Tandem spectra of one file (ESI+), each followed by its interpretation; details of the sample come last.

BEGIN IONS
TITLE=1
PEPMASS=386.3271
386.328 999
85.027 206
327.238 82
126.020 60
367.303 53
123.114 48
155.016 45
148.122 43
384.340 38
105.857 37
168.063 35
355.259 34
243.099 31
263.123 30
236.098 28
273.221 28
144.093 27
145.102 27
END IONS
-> Tentative composition C22H44NO4+. This scan alone may not settle the call. Observed at 453 s.

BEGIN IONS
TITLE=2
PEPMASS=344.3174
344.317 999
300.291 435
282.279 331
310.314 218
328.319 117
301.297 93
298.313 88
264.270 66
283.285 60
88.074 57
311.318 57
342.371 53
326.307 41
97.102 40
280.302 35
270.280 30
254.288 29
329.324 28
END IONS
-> Tentative composition C20H42NO3+. This scan alone may not settle the call. Estimated probability 0.85. Observed at 457 s.
Annotated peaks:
m/z 97.102 C7H13+
m/z 254.288 C17H36N+ (loss of C3H6O3)
m/z 264.270 C18H34N+ (loss of C2H8O3)
m/z 270.280 C17H36NO+ (loss of C3H6O2)
m/z 280.302 C19H38N+ (loss of CH2O2 + H2O)
m/z 282.279 C18H36NO+ (loss of C2H6O2)
m/z 298.313 C19H40NO+ (loss of CH2O2)
m/z 300.291 C18H38NO2+ (loss of C2H4O)
m/z 326.307 C20H40NO2+ (loss of H2O)
m/z 344.317 C20H42NO3+ precursor

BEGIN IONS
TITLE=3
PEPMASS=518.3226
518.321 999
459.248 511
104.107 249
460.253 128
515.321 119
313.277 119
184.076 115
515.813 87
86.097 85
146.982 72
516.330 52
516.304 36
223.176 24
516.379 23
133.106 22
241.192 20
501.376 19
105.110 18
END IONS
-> A weak lead: LPC 16:0, C24H50NO7P, [M+Na]+. Estimated probability 0.65. Observed at 457 s.
Annotated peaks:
m/z 86.097 C5H12N+
m/z 104.107 C5H14NO+
m/z 146.982 C2H5NaO4P+
m/z 313.277 C19H37O3+
m/z 459.248 C21H41NaO7P+ (loss of C3H9N)
m/z 518.321 C24H50NNaO7P+ precursor

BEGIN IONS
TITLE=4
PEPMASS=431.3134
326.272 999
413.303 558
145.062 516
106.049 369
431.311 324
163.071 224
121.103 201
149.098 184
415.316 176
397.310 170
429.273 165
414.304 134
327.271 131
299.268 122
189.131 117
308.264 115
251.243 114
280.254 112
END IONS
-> Tentative composition C22H43N2O6+. Estimated probability 0.73. Observed at 459 s.
Annotated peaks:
m/z 106.049 C3H8NO3+
m/z 121.103 C9H13+
m/z 145.062 C5H9N2O3+
m/z 163.071 C5H11N2O4+
m/z 326.272 C19H36NO3+
m/z 413.303 C22H41N2O5+ (loss of H2O)
m/z 431.311 C22H43N2O6+ precursor

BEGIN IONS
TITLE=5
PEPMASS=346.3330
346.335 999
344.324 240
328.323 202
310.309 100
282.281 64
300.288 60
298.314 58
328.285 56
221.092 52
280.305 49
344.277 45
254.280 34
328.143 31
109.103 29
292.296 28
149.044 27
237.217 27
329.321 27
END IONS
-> Tentative composition C20H44NO3+. Observed at 460 s.

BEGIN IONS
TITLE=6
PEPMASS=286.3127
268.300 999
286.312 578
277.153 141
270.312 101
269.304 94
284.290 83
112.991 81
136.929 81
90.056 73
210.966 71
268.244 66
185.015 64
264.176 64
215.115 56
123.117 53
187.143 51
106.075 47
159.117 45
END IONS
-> A weak lead: SPB 18:0;O, C18H39NO, [M+H]+. Estimated probability 0.60. Observed at 462 s.
Annotated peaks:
m/z 123.117 C9H15+
m/z 268.300 C18H38N+ (loss of H2O)
m/z 286.312 C18H40NO+ precursor

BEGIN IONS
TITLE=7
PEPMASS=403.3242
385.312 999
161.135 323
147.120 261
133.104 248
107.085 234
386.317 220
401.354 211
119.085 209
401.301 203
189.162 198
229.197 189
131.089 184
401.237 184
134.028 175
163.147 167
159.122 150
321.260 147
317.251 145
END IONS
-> Tentative composition C26H43O3+. Observed at 463 s.

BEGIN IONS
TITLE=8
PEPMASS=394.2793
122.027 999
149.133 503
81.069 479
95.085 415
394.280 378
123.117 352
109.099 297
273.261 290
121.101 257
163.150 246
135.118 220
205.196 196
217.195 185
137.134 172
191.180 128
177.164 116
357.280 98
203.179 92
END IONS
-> [M+H]+ of C23H39NO2S; best candidate, uncertain: S-geranylgeranyl-cysteine, CC(C)=CCCC(C)=CCCC(C)=CCCC(C)=CCSCC(N)C(=O)O. Likely class: Prenol lipids. Estimated probability 0.55. Observed at 463 s.
Annotated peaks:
m/z 81.069 C6H9+
m/z 95.085 C7H11+
m/z 121.101 C9H13+
m/z 122.027 C3H8NO2S+
m/z 123.117 C9H15+
m/z 135.118 C10H15+
m/z 137.134 C10H17+
m/z 149.133 C11H17+
m/z 163.150 C12H19+
m/z 177.164 C13H21+
m/z 191.180 C14H23+
m/z 203.179 C15H23+
m/z 205.196 C15H25+
m/z 217.195 C16H25+
m/z 394.280 C23H40NO2S+ precursor
Structure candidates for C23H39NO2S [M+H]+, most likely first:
S-geranylgeranyl-cysteine, CC(C)=CCCC(C)=CCCC(C)=CCCC(C)=CCSCC(N)C(=O)O (0.55)
CC(C)=CCCC(C)=CCC(C=C(C)CCC=C(C)C)SCC(N)C(=O)O (0.06)
CC(C)=CCCC(C)=CCCC(C)=CCCC(C)=CCNC(CS)C(=O)O (0.05)
CC(C)=CCCC(C)=CCCC(C)=CCCC(C)=CCOC(=O)C(N)CS (0.03)
other (0.31)

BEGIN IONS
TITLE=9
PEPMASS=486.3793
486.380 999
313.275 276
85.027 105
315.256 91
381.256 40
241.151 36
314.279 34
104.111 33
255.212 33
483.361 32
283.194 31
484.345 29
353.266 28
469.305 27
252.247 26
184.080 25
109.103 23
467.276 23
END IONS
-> By mass alone: 109.103 C8H13+. Observed at 466 s.

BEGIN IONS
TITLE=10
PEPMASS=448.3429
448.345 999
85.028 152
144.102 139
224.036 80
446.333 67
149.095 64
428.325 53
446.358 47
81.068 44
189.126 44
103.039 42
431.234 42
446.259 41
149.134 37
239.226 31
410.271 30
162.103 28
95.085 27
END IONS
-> Tentative composition C27H46NO4+. Observed at 468 s.

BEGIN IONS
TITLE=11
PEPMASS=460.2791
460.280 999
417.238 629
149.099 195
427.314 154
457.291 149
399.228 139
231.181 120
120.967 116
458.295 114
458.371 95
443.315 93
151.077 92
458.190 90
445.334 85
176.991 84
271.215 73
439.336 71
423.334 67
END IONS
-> The ion is C21H44NNaO6P+. This scan alone may not settle the call. Observed at 468 s.

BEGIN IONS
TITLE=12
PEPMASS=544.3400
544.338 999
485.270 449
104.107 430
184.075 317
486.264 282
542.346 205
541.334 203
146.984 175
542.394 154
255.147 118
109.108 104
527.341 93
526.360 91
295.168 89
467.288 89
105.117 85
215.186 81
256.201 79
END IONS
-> Probably LPC 18:1, C26H52NO7P, as [M+Na]+. This scan alone may not settle the call. Estimated probability 0.70. Observed at 469 s.
Annotated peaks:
m/z 104.107 C5H14NO+
m/z 146.984 C4H4O4P+
m/z 485.270 C23H43NaO7P+ (loss of C3H9N)
m/z 486.264 C22H42NNaO7P+ (loss of C4H10)
m/z 544.338 C26H52NNaO7P+ precursor

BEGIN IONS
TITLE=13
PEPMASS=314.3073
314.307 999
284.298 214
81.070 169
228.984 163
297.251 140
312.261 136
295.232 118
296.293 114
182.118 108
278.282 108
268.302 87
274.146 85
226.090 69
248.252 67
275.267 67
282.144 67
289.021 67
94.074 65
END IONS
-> Tentative composition C19H40NO2+. Observed at 469 s.

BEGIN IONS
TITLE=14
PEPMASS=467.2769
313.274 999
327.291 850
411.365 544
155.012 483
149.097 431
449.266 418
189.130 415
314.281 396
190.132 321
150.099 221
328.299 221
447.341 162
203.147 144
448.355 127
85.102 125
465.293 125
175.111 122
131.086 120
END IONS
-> A weak lead: LPG 16:0, C22H45O9P, [M+H-H2O]+. Estimated probability 0.58. Observed at 470 s.
Annotated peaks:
m/z 85.102 C6H13+
m/z 131.086 C10H11+
m/z 149.097 C10H13O+
m/z 189.130 C13H17O+
m/z 313.274 C19H37O3+
m/z 327.291 C20H39O3+
m/z 449.266 C22H42O7P+ (loss of H2O)

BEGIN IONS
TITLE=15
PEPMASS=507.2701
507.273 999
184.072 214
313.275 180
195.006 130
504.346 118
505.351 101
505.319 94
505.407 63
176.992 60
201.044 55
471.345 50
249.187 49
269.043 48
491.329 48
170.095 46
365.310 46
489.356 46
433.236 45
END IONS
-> No confident match or formula. Observed at 471 s.

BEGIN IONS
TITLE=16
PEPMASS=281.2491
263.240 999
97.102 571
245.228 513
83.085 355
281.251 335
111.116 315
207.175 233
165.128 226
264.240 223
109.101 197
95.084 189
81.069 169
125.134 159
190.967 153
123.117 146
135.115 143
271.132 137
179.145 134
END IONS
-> A weak lead: FA 18:2, C18H32O2, [M+H]+. Estimated probability 0.53. Observed at 475 s.
Annotated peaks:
m/z 81.069 C6H9+
m/z 83.085 C6H11+
m/z 97.102 C7H13+
m/z 109.101 C8H13+
m/z 111.116 C8H15+
m/z 123.117 C9H15+
m/z 125.134 C9H17+
m/z 165.128 C11H17O+
m/z 179.145 C12H19O+
m/z 207.175 C14H23O+ (loss of C4H10O)
m/z 245.228 C18H29+ (loss of 2 H2O)
m/z 263.240 C18H31O+ (loss of H2O)
m/z 281.251 C18H33O2+ precursor

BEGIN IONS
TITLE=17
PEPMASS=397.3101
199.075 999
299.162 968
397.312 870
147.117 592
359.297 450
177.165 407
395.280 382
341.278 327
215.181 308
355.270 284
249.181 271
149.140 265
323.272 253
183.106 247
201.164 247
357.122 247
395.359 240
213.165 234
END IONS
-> The ion is C27H41O2+. This scan alone may not settle the call. Much of the strong signal is not assigned to this ion. Observed at 476 s.

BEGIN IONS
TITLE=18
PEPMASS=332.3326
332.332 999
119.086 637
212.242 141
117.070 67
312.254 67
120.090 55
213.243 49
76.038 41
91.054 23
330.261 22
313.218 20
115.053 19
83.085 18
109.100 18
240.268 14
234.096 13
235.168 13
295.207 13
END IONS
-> Tentatively dodecyl-[(4-ethylphenyl)methyl]-dimethylazanium, CCCCCCCCCCCC[N+](C)(C)Cc1ccc(CC)cc1 or a related isomer (C23H42N, [M]+). Likely class: Benzene and substituted derivatives. Estimated probability 0.65. Observed at 476 s.
Annotated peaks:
m/z 117.070 C9H9+
m/z 119.086 C9H11+
m/z 332.332 C23H42N+ precursor
Structure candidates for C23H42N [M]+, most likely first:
dodecyl-[(4-ethylphenyl)methyl]-dimethylazanium, CCCCCCCCCCCC[N+](C)(C)Cc1ccc(CC)cc1 (0.65)
other (0.35)

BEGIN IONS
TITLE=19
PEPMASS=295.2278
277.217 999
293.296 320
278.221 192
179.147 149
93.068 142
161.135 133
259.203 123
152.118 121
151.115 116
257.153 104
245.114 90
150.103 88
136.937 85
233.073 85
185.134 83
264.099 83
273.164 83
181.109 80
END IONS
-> The ion is C18H31O3+. Observed at 477 s.

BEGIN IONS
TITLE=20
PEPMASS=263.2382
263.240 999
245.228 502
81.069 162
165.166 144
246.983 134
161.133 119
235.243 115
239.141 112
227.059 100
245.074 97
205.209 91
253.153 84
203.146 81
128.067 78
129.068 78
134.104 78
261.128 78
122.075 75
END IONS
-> The ion is C18H31O+. Observed at 477 s.

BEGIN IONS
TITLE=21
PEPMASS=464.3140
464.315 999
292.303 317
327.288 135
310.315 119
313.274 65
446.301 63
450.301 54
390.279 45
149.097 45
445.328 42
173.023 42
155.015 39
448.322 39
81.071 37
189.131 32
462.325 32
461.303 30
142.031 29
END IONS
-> A weak lead: LPE O-18:2, C23H46NO6P, [M+H]+. Estimated probability 0.58. Observed at 478 s.
Annotated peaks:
m/z 81.071 C6H9+
m/z 149.097 C10H13O+
m/z 292.303 C20H38N+
m/z 313.274 C19H37O3+
m/z 390.279 C20H41NO4P+ (loss of C3H6O2)
m/z 450.301 C22H45NO6P+ (loss of CH2)
m/z 464.315 C23H47NO6P+ precursor

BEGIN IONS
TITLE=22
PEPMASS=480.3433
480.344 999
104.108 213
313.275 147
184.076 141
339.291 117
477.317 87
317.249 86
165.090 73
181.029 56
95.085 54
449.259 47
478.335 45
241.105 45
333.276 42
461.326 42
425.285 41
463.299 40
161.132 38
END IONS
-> Probably LPC O-16:1, C24H50NO6P, as [M+H]+. This scan alone may not settle the call. Estimated probability 0.70. Observed at 478 s.
Annotated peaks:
m/z 95.085 C7H11+
m/z 104.108 C5H14NO+
m/z 161.132 C12H17+
m/z 313.275 C19H37O3+
m/z 317.249 C21H33O2+
m/z 339.291 C21H39O3+
m/z 480.344 C24H51NO6P+ precursor

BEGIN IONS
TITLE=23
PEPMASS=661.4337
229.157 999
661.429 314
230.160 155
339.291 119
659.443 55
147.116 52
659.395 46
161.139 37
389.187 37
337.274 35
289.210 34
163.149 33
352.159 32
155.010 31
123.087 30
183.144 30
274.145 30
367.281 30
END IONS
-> Tentative composition C36H61N4O5S+. This scan alone may not settle the call. Estimated probability 0.65. Observed at 479 s.
Annotated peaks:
m/z 147.116 C11H15+
m/z 229.157 C11H21N2O3+
m/z 339.291 C21H39O3+

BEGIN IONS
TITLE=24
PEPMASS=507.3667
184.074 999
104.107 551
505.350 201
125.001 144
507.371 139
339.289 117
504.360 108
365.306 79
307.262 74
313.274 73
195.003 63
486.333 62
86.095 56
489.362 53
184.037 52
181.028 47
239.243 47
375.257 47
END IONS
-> Probably LPC O-18:2, C26H52NO6P, as [M+H]+. The selected precursor is its M+1 isotope peak. Estimated probability 0.83. Observed at 481 s.

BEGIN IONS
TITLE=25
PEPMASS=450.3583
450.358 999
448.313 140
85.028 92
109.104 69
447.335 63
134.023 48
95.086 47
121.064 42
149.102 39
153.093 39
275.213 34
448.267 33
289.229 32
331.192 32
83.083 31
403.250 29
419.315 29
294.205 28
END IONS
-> Tentative composition C27H48NO4+. This scan alone may not settle the call. Observed at 482 s.

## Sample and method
Source: Mus musculus
Acquired on: maXis
Study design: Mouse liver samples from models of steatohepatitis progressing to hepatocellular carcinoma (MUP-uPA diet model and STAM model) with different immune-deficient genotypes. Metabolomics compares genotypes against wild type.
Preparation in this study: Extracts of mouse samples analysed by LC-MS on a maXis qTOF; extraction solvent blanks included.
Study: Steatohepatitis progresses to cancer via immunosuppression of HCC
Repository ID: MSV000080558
